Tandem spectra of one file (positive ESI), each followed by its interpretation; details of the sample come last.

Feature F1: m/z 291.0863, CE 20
100.074|0.07
109.033|0.05
115.043|0.07
115.052|0.05
118.086|0.05
119.051|0.06
123.045|0.81 C7H7O2+
124.050|0.12
133.067|0.11 C9H9O+
137.055|0.05
137.068|0.06
137.099|0.05
139.040|1.00 C7H7O3+
140.036|0.11
140.050|0.31
143.046|0.12
147.042|0.21
148.055|0.06
149.100|0.06
158.969|0.09
161.066|0.05
179.070|0.06 C10H11O3+
192.785|0.05
203.115|0.05
207.078|0.05
221.120|0.15
235.170|0.05
273.851|0.05
ID: [M+H]+ of C15H14O6; a weak lead is epicatechin, Oc1cc(O)c2c(c1)OC(c1ccc(O)c(O)c1)C(O)C2 or something close to it. Observed at 0.4 min.
Possible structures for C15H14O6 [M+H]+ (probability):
- epicatechin, Oc1cc(O)c2c(c1)OC(c1ccc(O)c(O)c1)C(O)C2 (36%)
- 3`,4,4`,5,7-Pentahydroxyflavan, Oc1cc(O)c2c(c1)OC(c1ccc(O)c(O)c1)CC2O (5%)
- not listed (59%)

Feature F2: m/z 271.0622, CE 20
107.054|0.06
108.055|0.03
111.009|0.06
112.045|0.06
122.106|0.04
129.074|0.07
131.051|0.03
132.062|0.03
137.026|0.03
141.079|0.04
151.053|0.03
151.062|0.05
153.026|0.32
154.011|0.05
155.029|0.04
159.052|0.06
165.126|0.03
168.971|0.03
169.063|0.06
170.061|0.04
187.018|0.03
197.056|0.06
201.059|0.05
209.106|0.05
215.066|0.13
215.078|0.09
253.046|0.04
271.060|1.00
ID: By mass alone: 111.009 C5H3O3+. Observed at 0.4 min.

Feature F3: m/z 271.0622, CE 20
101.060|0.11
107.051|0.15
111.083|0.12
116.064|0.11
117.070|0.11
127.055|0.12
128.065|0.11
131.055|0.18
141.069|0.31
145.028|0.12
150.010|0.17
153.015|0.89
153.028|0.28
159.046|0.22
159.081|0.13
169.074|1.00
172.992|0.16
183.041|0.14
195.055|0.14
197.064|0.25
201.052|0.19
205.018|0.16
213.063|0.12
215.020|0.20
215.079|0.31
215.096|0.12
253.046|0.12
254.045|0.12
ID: Precursor loses C2H2O3 to 197.064. By mass alone: 127.055 C10H7+. Observed at 0.4 min.

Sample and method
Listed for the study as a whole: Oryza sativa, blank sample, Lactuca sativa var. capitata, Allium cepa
Acquired on: Waters Xevo G2 Q-Tof
Run details: strain: B01167; biomaterial provider: National BioResource Project; tissue: seed; organism: Glycine soja
Study: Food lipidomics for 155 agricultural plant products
